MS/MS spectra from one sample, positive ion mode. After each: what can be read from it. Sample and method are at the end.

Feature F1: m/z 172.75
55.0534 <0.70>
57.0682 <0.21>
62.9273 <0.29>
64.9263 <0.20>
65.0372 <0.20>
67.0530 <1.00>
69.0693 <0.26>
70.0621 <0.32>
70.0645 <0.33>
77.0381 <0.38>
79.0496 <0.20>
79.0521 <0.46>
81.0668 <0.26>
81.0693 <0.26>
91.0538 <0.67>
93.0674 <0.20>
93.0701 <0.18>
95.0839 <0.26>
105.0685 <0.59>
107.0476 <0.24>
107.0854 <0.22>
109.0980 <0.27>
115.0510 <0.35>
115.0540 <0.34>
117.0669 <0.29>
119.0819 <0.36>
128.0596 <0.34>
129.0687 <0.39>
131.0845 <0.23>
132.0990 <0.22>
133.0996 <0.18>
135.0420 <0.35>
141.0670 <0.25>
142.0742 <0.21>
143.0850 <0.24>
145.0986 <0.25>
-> No confident formula. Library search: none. RT = 11.8 min

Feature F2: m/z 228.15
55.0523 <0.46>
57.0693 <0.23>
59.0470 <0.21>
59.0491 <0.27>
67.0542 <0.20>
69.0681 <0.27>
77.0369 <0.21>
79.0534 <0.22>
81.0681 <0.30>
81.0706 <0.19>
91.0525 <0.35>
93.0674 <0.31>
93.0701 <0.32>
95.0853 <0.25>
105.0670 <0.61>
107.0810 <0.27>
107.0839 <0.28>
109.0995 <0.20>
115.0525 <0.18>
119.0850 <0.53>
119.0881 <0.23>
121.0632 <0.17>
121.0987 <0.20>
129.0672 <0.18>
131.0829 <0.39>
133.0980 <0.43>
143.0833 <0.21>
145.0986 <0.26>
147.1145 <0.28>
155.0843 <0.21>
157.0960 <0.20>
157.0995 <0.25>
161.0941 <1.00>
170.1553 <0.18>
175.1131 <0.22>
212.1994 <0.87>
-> By mass alone: 95.0853 C7H11+, 93.0701 C7H9+, 67.0542 C5H7+. No confident formula. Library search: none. RT = 11.8 min

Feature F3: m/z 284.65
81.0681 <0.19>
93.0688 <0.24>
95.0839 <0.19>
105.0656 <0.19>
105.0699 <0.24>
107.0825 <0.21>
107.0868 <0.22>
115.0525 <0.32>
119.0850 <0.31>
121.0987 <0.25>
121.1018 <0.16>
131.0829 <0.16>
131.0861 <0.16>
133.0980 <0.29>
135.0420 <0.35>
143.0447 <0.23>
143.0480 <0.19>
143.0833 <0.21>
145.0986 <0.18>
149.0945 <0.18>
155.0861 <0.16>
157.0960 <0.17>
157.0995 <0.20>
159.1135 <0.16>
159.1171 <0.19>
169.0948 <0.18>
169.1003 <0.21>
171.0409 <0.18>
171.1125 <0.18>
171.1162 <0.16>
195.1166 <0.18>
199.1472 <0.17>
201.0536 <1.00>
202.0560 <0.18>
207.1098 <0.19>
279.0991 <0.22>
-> No confident formula. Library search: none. RT = 11.8 min

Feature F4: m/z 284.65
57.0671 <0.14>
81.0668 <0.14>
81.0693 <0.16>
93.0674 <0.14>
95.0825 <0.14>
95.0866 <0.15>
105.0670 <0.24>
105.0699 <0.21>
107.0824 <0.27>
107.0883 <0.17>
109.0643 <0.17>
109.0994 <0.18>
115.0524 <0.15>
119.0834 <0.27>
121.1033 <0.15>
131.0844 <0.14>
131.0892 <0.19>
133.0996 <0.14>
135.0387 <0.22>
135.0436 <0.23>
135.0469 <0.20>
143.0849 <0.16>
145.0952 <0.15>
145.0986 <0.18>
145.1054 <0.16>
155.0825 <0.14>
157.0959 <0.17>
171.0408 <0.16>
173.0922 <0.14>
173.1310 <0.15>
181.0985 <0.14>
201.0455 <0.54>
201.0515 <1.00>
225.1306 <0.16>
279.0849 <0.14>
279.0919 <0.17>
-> No confident formula. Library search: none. RT = 11.8 min

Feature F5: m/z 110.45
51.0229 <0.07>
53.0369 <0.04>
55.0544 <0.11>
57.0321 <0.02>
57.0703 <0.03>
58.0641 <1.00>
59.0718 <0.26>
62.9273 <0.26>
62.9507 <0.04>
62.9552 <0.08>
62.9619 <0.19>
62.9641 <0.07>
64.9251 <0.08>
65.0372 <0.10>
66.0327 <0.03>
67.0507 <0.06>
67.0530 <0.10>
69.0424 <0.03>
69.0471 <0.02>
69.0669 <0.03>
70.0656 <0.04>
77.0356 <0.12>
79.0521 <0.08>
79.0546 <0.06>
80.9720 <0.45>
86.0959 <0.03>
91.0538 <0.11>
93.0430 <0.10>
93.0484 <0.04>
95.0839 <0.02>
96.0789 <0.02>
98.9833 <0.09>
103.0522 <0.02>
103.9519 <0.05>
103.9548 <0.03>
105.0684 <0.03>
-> No confident formula. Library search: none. RT = 11.8 min

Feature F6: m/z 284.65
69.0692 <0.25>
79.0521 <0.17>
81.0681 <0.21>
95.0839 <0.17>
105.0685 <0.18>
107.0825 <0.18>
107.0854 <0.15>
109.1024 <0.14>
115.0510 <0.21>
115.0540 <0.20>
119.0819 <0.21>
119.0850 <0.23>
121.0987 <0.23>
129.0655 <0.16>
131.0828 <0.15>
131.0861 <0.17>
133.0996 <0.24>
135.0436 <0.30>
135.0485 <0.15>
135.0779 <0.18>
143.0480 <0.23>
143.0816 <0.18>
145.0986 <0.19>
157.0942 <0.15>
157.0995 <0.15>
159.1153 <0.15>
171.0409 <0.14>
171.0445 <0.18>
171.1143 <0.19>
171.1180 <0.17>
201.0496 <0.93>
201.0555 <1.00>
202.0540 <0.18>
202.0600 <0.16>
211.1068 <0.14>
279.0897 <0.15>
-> No confident formula. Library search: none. RT = 11.8 min

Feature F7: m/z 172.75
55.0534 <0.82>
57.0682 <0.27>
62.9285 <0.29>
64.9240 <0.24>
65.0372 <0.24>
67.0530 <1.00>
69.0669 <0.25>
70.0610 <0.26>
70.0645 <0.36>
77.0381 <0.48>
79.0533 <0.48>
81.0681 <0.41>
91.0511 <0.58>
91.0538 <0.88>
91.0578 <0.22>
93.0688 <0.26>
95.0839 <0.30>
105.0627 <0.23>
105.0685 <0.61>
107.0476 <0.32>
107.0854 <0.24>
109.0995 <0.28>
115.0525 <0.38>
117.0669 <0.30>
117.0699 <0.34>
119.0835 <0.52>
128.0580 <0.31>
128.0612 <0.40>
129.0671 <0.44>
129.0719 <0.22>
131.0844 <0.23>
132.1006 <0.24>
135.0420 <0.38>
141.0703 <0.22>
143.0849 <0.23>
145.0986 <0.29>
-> No confident formula. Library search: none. RT = 11.8 min

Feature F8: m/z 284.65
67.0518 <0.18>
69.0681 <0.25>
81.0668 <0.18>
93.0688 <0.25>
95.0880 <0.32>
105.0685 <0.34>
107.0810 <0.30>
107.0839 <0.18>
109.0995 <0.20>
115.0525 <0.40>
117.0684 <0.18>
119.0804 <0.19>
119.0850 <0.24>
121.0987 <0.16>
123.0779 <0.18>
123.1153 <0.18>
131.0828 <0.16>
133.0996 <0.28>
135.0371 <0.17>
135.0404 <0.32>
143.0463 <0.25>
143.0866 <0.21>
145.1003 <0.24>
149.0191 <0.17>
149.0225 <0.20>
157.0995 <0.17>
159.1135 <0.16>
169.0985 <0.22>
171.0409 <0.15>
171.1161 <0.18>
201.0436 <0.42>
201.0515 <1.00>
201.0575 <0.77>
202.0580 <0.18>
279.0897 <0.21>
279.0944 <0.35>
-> No confident formula. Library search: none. RT = 11.8 min

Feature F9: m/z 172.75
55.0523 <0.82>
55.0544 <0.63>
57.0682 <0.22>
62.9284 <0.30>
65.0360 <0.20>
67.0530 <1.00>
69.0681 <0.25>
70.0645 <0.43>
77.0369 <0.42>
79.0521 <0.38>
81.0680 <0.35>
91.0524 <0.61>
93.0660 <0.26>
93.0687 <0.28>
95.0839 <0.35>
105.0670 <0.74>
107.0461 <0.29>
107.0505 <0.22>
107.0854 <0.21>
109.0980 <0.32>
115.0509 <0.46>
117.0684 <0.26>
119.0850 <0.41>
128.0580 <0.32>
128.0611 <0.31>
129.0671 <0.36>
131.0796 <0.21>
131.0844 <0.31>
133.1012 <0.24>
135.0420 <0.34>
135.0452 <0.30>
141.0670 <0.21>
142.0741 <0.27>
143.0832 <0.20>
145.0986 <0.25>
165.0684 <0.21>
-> No confident formula. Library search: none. RT = 11.8 min

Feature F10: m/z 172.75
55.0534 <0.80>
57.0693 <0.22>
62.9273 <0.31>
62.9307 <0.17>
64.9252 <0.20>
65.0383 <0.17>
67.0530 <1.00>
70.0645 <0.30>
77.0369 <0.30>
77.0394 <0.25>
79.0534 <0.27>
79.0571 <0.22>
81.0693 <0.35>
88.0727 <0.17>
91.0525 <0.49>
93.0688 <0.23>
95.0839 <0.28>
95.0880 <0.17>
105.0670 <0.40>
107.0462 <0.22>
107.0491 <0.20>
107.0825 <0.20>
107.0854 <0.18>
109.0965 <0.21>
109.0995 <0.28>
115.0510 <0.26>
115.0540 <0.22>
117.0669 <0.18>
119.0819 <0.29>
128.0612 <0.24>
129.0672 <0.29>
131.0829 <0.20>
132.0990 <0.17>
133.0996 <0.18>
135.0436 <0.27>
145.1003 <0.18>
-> No confident formula. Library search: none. RT = 11.8 min

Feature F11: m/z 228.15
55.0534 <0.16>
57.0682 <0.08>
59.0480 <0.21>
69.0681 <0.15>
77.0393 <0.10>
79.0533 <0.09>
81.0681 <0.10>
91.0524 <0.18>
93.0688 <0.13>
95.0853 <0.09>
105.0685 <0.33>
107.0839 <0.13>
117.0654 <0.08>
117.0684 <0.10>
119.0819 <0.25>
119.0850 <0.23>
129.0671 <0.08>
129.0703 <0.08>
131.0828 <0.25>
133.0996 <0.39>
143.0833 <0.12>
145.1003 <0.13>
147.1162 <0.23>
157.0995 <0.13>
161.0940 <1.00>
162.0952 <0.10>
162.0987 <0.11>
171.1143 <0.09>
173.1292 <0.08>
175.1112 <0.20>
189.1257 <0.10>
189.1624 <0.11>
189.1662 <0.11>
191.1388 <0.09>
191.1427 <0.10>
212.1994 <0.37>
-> By mass alone: 129.0703 C10H9+, 95.0853 C7H11+. No confident formula. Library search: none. RT = 11.8 min

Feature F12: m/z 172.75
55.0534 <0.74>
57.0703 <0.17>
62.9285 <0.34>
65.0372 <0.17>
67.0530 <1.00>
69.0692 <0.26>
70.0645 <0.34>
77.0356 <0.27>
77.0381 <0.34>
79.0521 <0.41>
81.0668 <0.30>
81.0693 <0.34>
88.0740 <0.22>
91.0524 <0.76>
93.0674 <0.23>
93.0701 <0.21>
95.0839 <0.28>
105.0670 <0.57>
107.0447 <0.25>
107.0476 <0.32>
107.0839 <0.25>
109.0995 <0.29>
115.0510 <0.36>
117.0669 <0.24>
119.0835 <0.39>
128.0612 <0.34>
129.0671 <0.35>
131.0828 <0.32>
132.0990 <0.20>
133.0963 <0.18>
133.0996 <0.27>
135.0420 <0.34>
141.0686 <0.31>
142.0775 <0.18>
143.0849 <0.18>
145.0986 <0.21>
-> No confident formula. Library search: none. RT = 11.8 min

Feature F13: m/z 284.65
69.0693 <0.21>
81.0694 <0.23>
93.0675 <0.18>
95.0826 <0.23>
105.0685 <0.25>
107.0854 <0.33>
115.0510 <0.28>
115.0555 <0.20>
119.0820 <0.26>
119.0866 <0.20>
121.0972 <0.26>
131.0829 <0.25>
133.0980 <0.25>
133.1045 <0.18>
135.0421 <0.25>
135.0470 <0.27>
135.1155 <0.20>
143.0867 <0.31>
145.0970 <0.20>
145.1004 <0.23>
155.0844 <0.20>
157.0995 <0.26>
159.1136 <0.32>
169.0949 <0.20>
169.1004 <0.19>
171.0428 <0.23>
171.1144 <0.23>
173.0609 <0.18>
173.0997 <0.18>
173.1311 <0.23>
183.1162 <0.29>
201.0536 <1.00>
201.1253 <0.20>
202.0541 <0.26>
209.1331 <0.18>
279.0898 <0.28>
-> No confident formula. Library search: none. RT = 11.7 min

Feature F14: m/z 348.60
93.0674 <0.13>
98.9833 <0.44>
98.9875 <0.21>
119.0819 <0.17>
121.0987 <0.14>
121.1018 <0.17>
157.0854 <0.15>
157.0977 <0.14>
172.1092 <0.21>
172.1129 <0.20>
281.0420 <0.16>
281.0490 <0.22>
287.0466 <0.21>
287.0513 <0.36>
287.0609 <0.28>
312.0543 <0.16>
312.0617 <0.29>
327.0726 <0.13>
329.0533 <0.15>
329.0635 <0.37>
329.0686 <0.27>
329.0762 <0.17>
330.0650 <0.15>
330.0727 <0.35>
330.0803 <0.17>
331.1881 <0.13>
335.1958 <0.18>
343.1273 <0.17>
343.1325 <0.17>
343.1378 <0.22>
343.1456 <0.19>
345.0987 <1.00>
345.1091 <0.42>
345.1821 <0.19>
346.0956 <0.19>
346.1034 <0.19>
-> By mass alone: 119.0819 C4H11N2O2+. No confident formula. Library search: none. RT = 11.8 min

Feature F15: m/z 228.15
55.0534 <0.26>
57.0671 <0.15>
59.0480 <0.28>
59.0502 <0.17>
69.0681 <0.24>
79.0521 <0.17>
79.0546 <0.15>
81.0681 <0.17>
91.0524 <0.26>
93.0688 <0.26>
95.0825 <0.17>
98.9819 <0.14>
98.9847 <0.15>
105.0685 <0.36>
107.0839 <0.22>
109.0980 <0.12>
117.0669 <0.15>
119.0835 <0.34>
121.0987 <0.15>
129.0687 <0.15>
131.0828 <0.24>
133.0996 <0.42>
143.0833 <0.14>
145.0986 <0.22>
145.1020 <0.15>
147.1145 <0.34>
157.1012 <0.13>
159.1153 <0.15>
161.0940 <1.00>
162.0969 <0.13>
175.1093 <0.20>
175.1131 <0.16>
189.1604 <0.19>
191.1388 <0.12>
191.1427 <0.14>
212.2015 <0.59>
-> By mass alone: 157.1012 C12H13+, 79.0546 C6H7+. No confident formula. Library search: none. RT = 11.8 min

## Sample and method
Organism listed for the study: Water
Study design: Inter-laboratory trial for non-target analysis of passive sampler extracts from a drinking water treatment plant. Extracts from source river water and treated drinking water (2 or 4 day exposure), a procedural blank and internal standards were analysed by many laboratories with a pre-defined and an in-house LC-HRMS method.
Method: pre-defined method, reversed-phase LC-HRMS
Material: river water passive sampler extract
Tags: Network
Accession: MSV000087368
